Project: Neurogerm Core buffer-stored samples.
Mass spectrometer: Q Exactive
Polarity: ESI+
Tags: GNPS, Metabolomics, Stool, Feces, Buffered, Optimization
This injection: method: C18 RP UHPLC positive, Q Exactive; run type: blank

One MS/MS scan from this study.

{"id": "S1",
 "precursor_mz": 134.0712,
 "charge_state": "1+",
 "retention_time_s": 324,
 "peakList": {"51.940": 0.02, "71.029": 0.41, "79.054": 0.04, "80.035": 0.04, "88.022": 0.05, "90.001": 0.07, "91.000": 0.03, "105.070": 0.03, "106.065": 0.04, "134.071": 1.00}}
Best ion formula, uncertain: C7H8N3+.
